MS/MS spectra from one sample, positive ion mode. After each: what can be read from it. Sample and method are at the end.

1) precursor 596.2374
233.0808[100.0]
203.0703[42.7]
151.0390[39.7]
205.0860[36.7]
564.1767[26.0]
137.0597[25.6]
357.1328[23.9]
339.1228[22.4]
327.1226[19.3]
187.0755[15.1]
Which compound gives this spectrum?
Tentative composition C27H40NaO13+. What was isolated is the M+1 isotope of that ion. It comes off at 289 s.

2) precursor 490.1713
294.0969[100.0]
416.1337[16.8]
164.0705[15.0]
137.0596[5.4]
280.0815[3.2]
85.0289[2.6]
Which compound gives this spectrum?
Tentative composition C24H28NO10+. It comes off at 294 s.
Peak formulas, by exact mass: 164.0705 C9H10NO2+ | 294.0969 C14H16NO6+ | 416.1337 C21H22NO8+ loss of C3H6O2

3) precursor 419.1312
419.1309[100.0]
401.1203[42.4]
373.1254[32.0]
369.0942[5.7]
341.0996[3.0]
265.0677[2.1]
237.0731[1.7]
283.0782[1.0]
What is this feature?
C19H24NaO9+; most likely C19H24O9 as [M+Na]+. No structure assigned. It comes off at 296 s.
Chance of each structure for C19H24O9 [M+Na]+: CC=C(C=O)C(CC(=O)OCCc1ccc(O)c(O)c1)C(C(=O)OC)C(O)O (0.27) | not listed (0.73)
Peak formulas, by exact mass: 265.0677 C11H14NaO6+ | 341.0996 C17H18NaO6+ loss of C2H6O3 | 373.1254 C18H22NaO7+ loss of CH2O2 | 401.1203 C19H22NaO8+ loss of H2O | 419.1309 C19H24NaO9+ precursor

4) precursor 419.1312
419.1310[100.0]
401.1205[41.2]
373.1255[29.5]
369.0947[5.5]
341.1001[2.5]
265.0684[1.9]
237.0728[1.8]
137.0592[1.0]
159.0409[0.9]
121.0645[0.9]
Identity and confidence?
C19H24NaO9+; most likely C19H24O9 as [M+Na]+. No structure assigned. It comes off at 297 s.
Chance of each structure for C19H24O9 [M+Na]+: CC=C(C=O)C(CC(=O)OCCc1ccc(O)c(O)c1)C(C(=O)OC)C(O)O (0.27) | not listed (0.73)
Peak formulas, by exact mass: 237.0728 C10H14NaO5+ | 265.0684 C11H14NaO6+ | 341.1001 C17H18NaO6+ loss of C2H6O3 | 373.1255 C18H22NaO7+ loss of CH2O2 | 401.1205 C19H22NaO8+ loss of H2O | 419.1310 C19H24NaO9+ precursor

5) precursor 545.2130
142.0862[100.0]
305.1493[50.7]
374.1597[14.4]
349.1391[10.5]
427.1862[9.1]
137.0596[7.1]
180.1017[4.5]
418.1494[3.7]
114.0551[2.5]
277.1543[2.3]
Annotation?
C27H33N2O10+; most likely C27H32N2O10 as [M+H]+. No structure assigned. It comes off at 297 s.
Peak formulas, by exact mass: 142.0862 C7H12NO2+ | 180.1017 C10H14NO2+ | 305.1493 C16H21N2O4+ | 349.1391 C17H21N2O6+ | 374.1597 C20H24NO6+ | 427.1862 C23H27N2O6+

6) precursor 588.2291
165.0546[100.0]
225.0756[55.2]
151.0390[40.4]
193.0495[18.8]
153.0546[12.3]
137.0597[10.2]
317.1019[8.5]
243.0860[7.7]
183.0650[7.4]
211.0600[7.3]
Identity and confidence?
[M+NH4]+ of C26H34O14; a weak lead is 2''-Methoxy-(S)-oleuropein, CC=C1C(OC2OC(CO)C(O)C(O)C2O)OC=C(C(=O)OC)C1CC(=O)OCC(OC)c1ccc(O)c(O)c1 or something close to it. It comes off at 298 s.
Chance of each structure for C26H34O14 [M+NH4]+: 2''-Methoxy-(S)-oleuropein, CC=C1C(OC2OC(CO)C(O)C(O)C2O)OC=C(C(=O)OC)C1CC(=O)OCC(OC)c1ccc(O)c(O)c1 (0.41) | not listed (0.59)
Peak formulas, by exact mass: 151.0390 C8H7O3+ | 153.0546 C8H9O3+ | 165.0546 C9H9O3+ | 183.0650 C9H11O4+ | 193.0495 C10H9O4+ | 211.0600 C10H11O5+ | 225.0756 C11H13O5+ | 243.0860 C11H15O6+ | 317.1019 C17H17O6+

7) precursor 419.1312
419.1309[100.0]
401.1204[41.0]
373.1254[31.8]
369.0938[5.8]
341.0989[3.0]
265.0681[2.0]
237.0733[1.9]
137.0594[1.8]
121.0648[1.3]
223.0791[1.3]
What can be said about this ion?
C19H24NaO9+; most likely C19H24O9 as [M+Na]+. No structure assigned. It comes off at 299 s.
Chance of each structure for C19H24O9 [M+Na]+: CC=C(C=O)C(CC(=O)OCCc1ccc(O)c(O)c1)C(C(=O)OC)C(O)O (0.27) | not listed (0.73)
Peak formulas, by exact mass: 237.0733 C10H14NaO5+ | 265.0681 C11H14NaO6+ | 341.0989 C17H18NaO6+ loss of C2H6O3 | 373.1254 C18H22NaO7+ loss of CH2O2 | 401.1204 C19H22NaO8+ loss of H2O | 419.1309 C19H24NaO9+ precursor

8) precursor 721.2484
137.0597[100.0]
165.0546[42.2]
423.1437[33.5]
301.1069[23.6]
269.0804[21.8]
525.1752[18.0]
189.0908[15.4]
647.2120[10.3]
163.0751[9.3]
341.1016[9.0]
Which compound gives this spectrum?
Tentative formulas, best first: C38H41O14+, score 0.57. If right, neutral C38H40O14, [M+H]+. If C38H41O14+: peaks explained: 647.2120 C35H35O12+, 525.1752 C28H29O10+, 423.1437 C24H23O7+, 341.1016 C19H17O6+, 301.1069 C17H17O5+, 269.0804 C16H13O4+, 189.0908 C12H13O2+, 165.0546 C9H9O3+, 163.0751 C10H11O2+. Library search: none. It comes off at 303 s.

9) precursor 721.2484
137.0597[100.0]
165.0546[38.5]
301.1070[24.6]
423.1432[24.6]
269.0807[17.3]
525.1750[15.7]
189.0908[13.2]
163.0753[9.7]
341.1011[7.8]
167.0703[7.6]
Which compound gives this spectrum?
Low-mass fragments fit 167.0703 C9H11O3+. No confident formula. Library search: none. It comes off at 304 s.

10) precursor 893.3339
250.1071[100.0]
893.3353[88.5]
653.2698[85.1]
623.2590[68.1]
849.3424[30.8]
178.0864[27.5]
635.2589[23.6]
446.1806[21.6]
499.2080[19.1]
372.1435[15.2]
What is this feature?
Mass differences fit CO2 to 849.3424. No confident formula. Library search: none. It comes off at 306 s.

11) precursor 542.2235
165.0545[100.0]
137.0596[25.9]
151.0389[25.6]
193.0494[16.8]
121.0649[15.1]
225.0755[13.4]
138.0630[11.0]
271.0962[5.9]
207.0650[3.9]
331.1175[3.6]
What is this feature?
[M+NH4]+ of C25H32O12; a weak lead is Ligstroside, CC=C1C(OC2OC(CO)C(O)C(O)C2O)OC=C(C(=O)OC)C1CC(=O)OCCc1ccc(O)cc1 or something close to it. It comes off at 309 s.
Chance of each structure for C25H32O12 [M+NH4]+: Ligstroside, CC=C1C(OC2OC(CO)C(O)C(O)C2O)OC=C(C(=O)OC)C1CC(=O)OCCc1ccc(O)cc1 (0.24) | CC=C1C(OC2OC(CO)C(O)C(O)C2O)OC=C(C(=O)OC)C1CC(=O)Oc1ccc(CCO)cc1 (0.09) | not listed (0.67)
Peak formulas, by exact mass: 121.0649 C8H9O+ | 151.0389 C8H7O3+ | 165.0545 C9H9O3+ | 193.0494 C10H9O4+ | 225.0755 C11H13O5+ | 271.0962 C16H15O4+

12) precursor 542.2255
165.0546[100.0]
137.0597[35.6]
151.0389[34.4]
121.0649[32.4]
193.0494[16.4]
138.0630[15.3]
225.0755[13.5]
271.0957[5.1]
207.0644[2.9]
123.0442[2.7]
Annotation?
[M+NH4]+ of C25H32O12; a weak lead is Ligstroside, CC=C1C(OC2OC(CO)C(O)C(O)C2O)OC=C(C(=O)OC)C1CC(=O)OCCc1ccc(O)cc1 or something close to it. It comes off at 310 s.
Chance of each structure for C25H32O12 [M+NH4]+: Ligstroside, CC=C1C(OC2OC(CO)C(O)C(O)C2O)OC=C(C(=O)OC)C1CC(=O)OCCc1ccc(O)cc1 (0.24) | CC=C1C(OC2OC(CO)C(O)C(O)C2O)OC=C(C(=O)OC)C1CC(=O)Oc1ccc(CCO)cc1 (0.09) | not listed (0.67)
Peak formulas, by exact mass: 121.0649 C8H9O+ | 151.0389 C8H7O3+ | 165.0546 C9H9O3+ | 193.0494 C10H9O4+ | 225.0755 C11H13O5+ | 271.0957 C16H15O4+

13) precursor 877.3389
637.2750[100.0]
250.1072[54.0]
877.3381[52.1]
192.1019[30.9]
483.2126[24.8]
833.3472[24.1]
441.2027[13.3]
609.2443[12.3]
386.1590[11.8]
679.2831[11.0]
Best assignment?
Mass differences fit CO2 to 833.3472. No confident formula. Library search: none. It comes off at 312 s.

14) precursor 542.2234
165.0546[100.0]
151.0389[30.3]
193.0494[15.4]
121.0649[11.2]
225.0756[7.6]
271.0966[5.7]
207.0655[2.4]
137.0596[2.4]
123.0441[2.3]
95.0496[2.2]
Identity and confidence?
[M+NH4]+ of C25H32O12; a weak lead is Ligstroside, CC=C1C(OC2OC(CO)C(O)C(O)C2O)OC=C(C(=O)OC)C1CC(=O)OCCc1ccc(O)cc1 or something close to it. It comes off at 312 s.
Chance of each structure for C25H32O12 [M+NH4]+: Ligstroside, CC=C1C(OC2OC(CO)C(O)C(O)C2O)OC=C(C(=O)OC)C1CC(=O)OCCc1ccc(O)cc1 (0.24) | CC=C1C(OC2OC(CO)C(O)C(O)C2O)OC=C(C(=O)OC)C1CC(=O)Oc1ccc(CCO)cc1 (0.09) | not listed (0.67)
Peak formulas, by exact mass: 121.0649 C8H9O+ | 151.0389 C8H7O3+ | 165.0546 C9H9O3+ | 193.0494 C10H9O4+ | 225.0756 C11H13O5+ | 271.0966 C16H15O4+

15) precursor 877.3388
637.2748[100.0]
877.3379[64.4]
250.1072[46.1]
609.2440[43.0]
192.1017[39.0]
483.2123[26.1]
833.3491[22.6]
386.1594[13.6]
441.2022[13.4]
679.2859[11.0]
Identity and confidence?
Mass differences fit CO2 to 833.3491. No confident formula. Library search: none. It comes off at 313 s.

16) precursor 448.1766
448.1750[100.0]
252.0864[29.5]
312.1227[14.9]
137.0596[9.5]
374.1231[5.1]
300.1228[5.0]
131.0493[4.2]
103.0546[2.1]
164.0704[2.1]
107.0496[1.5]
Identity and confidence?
Low-mass fragments fit 107.0496 C7H7O+, 103.0546 C8H7+. Tentative formulas, best first: C26H26NO6+, score 0.14. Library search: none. It comes off at 314 s.

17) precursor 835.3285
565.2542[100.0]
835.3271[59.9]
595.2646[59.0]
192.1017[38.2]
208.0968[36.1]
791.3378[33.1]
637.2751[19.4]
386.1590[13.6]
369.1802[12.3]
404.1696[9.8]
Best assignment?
Mass differences fit CO2 to 791.3378. No confident formula. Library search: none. It comes off at 314 s.

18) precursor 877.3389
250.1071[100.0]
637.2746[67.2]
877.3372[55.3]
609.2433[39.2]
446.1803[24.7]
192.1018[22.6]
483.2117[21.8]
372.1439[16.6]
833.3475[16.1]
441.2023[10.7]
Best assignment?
Mass differences fit CO2 to 833.3475. No confident formula. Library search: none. It comes off at 315 s.

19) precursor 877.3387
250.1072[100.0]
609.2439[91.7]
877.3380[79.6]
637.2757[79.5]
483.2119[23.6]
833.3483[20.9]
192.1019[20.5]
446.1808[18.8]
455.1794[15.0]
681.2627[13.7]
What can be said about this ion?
Mass differences fit CO2 to 833.3483. No confident formula. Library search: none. It comes off at 317 s.

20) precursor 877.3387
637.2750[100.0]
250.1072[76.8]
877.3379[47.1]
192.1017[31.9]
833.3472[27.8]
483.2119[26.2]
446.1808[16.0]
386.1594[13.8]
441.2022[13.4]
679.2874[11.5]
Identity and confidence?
Mass differences fit CO2 to 833.3472. No confident formula. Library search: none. It comes off at 320 s.

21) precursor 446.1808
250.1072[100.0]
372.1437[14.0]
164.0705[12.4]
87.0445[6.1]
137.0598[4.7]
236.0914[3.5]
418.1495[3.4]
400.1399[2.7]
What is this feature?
Tentative composition C23H28NO8+. It comes off at 320 s.
Peak formulas, by exact mass: 87.0445 C4H7O2+ | 164.0705 C9H10NO2+ | 250.1072 C13H16NO4+ | 372.1437 C20H22NO6+ loss of C3H6O2

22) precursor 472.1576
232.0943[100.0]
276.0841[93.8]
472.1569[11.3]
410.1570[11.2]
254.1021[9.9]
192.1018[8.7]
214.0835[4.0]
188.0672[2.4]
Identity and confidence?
Tentative formulas, best first: C22H27NNaO9+, score 0.59. If right, neutral C22H27NO9, [M+Na]+. If C22H27NNaO9+: assigned ions: 410.1570 C21H25NNaO6+, 276.0841 C12H15NNaO5+, 254.1021 C12H16NO5+, 232.0943 C11H15NNaO3+, 192.1018 C11H14NO2+. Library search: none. It comes off at 320 s.

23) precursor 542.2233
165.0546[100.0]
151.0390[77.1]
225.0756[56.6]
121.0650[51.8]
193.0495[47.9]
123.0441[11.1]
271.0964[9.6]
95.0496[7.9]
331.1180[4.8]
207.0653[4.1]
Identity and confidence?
[M+NH4]+ of C25H32O12; a weak lead is Ligstroside, CC=C1C(OC2OC(CO)C(O)C(O)C2O)OC=C(C(=O)OC)C1CC(=O)OCCc1ccc(O)cc1 or something close to it. It comes off at 322 s.
Chance of each structure for C25H32O12 [M+NH4]+: Ligstroside, CC=C1C(OC2OC(CO)C(O)C(O)C2O)OC=C(C(=O)OC)C1CC(=O)OCCc1ccc(O)cc1 (0.24) | CC=C1C(OC2OC(CO)C(O)C(O)C2O)OC=C(C(=O)OC)C1CC(=O)Oc1ccc(CCO)cc1 (0.09) | not listed (0.67)
Peak formulas, by exact mass: 95.0496 C6H7O+ | 121.0650 C8H9O+ | 123.0441 C7H7O2+ | 151.0390 C8H7O3+ | 165.0546 C9H9O3+ | 193.0495 C10H9O4+ | 207.0653 C11H11O4+ | 225.0756 C11H13O5+ | 271.0964 C16H15O4+ | 331.1180 C18H19O6+

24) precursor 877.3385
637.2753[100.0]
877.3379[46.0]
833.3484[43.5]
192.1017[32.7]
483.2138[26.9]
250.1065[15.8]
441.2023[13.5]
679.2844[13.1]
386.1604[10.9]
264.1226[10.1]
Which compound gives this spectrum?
Mass differences fit CO2 to 833.3484. No confident formula. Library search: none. It comes off at 322 s.

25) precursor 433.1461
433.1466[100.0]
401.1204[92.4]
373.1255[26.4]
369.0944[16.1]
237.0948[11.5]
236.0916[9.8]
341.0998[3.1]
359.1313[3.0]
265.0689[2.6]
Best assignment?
Tentatively COC(=O)C1=COC(C)C(C(O)OC)C1CC(=O)OCCc1ccc(O)c(O)c1 (C20H26O9, [M+Na]+). It comes off at 322 s.
Chance of each structure for C20H26O9 [M+Na]+: COC(=O)C1=COC(C)C(C(O)OC)C1CC(=O)OCCc1ccc(O)c(O)c1 (0.65) | COC(=O)C1C(OC)OC(OC)C2C(C)(O)C(OC(=O)c3ccccc3)CC12O (0.07) | not listed (0.28)
Peak formulas, by exact mass: 373.1255 C18H22NaO7+ loss of C2H4O2 | 401.1204 C19H22NaO8+ loss of CH4O | 433.1466 C20H26NaO9+ precursor

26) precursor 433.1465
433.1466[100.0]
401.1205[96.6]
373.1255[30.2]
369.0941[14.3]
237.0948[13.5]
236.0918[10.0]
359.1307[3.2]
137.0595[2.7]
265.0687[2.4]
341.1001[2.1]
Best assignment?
Tentatively COC(=O)C1=COC(C)C(C(O)OC)C1CC(=O)OCCc1ccc(O)c(O)c1 (C20H26O9, [M+Na]+). Class: Phenols. It comes off at 323 s.
Chance of each structure for C20H26O9 [M+Na]+: COC(=O)C1=COC(C)C(C(O)OC)C1CC(=O)OCCc1ccc(O)c(O)c1 (0.65) | COC(=O)C1C(OC)OC(OC)C2C(C)(O)C(OC(=O)c3ccccc3)CC12O (0.07) | not listed (0.28)
Peak formulas, by exact mass: 373.1255 C18H22NaO7+ loss of C2H4O2 | 401.1205 C19H22NaO8+ loss of CH4O | 433.1466 C20H26NaO9+ precursor

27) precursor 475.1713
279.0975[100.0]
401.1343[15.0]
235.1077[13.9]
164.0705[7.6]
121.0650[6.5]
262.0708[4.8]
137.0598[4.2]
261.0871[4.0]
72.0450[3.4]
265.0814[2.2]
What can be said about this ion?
Tentative formulas, best first: C23H27N2O9+, score 0.78. If right, neutral C23H26N2O9, [M+H]+. If C23H27N2O9+: main product ions: 401.1343 C20H21N2O7+, 279.0975 C13H15N2O5+, 262.0708 C13H12NO5+, 235.1077 C12H15N2O3+, 164.0705 C9H10NO2+, 121.0650 C8H9O+. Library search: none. It comes off at 324 s.

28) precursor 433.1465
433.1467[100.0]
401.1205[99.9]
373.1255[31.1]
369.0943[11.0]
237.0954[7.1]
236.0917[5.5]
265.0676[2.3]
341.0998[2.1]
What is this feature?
Tentatively COC(=O)C1=COC(C)C(C(O)OC)C1CC(=O)OCCc1ccc(O)c(O)c1 (C20H26O9, [M+Na]+). Class: Phenols. It comes off at 324 s.
Chance of each structure for C20H26O9 [M+Na]+: COC(=O)C1=COC(C)C(C(O)OC)C1CC(=O)OCCc1ccc(O)c(O)c1 (0.65) | COC(=O)C1C(OC)OC(OC)C2C(C)(O)C(OC(=O)c3ccccc3)CC12O (0.07) | not listed (0.28)
Peak formulas, by exact mass: 373.1255 C18H22NaO7+ loss of C2H4O2 | 401.1205 C19H22NaO8+ loss of CH4O | 433.1467 C20H26NaO9+ precursor

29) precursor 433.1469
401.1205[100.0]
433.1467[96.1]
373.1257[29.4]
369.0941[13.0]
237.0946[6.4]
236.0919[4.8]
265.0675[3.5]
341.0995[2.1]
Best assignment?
Tentatively COC(=O)C1=COC(C)C(C(O)OC)C1CC(=O)OCCc1ccc(O)c(O)c1 (C20H26O9, [M+Na]+). It comes off at 325 s.
Chance of each structure for C20H26O9 [M+Na]+: COC(=O)C1=COC(C)C(C(O)OC)C1CC(=O)OCCc1ccc(O)c(O)c1 (0.65) | COC(=O)C1C(OC)OC(OC)C2C(C)(O)C(OC(=O)c3ccccc3)CC12O (0.07) | not listed (0.28)
Peak formulas, by exact mass: 373.1257 C18H22NaO7+ loss of C2H4O2 | 401.1205 C19H22NaO8+ loss of CH4O | 433.1467 C20H26NaO9+ precursor

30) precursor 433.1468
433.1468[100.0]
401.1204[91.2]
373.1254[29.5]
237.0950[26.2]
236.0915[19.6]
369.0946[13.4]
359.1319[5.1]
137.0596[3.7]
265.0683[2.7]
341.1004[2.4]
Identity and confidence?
Tentatively COC(=O)C1=COC(C)C(C(O)OC)C1CC(=O)OCCc1ccc(O)c(O)c1 (C20H26O9, [M+Na]+). Class: Phenols. It comes off at 327 s.
Chance of each structure for C20H26O9 [M+Na]+: COC(=O)C1=COC(C)C(C(O)OC)C1CC(=O)OCCc1ccc(O)c(O)c1 (0.64) | COC(=O)C1C(OC)OC(OC)C2C(C)(O)C(OC(=O)c3ccccc3)CC12O (0.07) | not listed (0.29)
Peak formulas, by exact mass: 373.1254 C18H22NaO7+ loss of C2H4O2 | 401.1204 C19H22NaO8+ loss of CH4O | 433.1468 C20H26NaO9+ precursor

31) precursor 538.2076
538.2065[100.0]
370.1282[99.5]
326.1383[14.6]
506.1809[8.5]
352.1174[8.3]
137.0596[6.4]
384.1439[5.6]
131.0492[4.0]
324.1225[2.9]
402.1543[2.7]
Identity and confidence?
C29H32NO9+; most likely C29H31NO9 as [M+H]+. No structure assigned. It comes off at 327 s.
Peak formulas, by exact mass: 131.0492 C9H7O+ | 326.1383 C19H20NO4+ | 352.1174 C20H18NO5+ | 370.1282 C20H20NO6+ | 384.1439 C21H22NO6+ | 506.1809 C28H28NO8+ loss of CH4O | 538.2065 C29H32NO9+ precursor

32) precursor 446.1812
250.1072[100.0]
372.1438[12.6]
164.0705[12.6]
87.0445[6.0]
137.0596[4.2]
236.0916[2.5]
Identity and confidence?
Tentative composition C23H28NO8+. It comes off at 329 s.
Peak formulas, by exact mass: 87.0445 C4H7O2+ | 164.0705 C9H10NO2+ | 250.1072 C13H16NO4+ | 372.1438 C20H22NO6+ loss of C3H6O2

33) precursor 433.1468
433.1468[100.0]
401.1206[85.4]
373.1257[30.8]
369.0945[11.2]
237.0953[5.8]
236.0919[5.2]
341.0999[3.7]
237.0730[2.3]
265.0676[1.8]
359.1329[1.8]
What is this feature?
Tentatively COC(=O)C1=COC(C)C(C(O)OC)C1CC(=O)OCCc1ccc(O)c(O)c1 (C20H26O9, [M+Na]+). It comes off at 330 s.
Chance of each structure for C20H26O9 [M+Na]+: COC(=O)C1=COC(C)C(C(O)OC)C1CC(=O)OCCc1ccc(O)c(O)c1 (0.65) | COC(=O)C1C(OC)OC(OC)C2C(C)(O)C(OC(=O)c3ccccc3)CC12O (0.07) | not listed (0.28)
Peak formulas, by exact mass: 341.0999 C17H18NaO6+ loss of C3H8O3 | 373.1257 C18H22NaO7+ loss of C2H4O2 | 401.1206 C19H22NaO8+ loss of CH4O | 433.1468 C20H26NaO9+ precursor

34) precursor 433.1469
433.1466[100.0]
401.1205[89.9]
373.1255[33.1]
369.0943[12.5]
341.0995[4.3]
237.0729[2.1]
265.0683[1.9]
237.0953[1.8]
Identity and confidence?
Tentatively COC(=O)C1=COC(C)C(C(O)OC)C1CC(=O)OCCc1ccc(O)c(O)c1 (C20H26O9, [M+Na]+). Class: Phenols. It comes off at 331 s.
Chance of each structure for C20H26O9 [M+Na]+: COC(=O)C1=COC(C)C(C(O)OC)C1CC(=O)OCCc1ccc(O)c(O)c1 (0.65) | COC(=O)C1C(OC)OC(OC)C2C(C)(O)C(OC(=O)c3ccccc3)CC12O (0.07) | not listed (0.28)
Peak formulas, by exact mass: 341.0995 C17H18NaO6+ loss of C3H8O3 | 373.1255 C18H22NaO7+ loss of C2H4O2 | 401.1205 C19H22NaO8+ loss of CH4O | 433.1466 C20H26NaO9+ precursor

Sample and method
Organism or sample type: Olea europaea
MS platform: Orbitrap Fusion
Study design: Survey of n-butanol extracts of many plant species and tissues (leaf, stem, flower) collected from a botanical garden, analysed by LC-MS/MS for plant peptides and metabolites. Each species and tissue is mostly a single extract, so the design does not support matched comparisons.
Setting: botanical garden, adult live plants
Material: leaf
Dataset: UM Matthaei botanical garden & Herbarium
Tags: Plant peptides
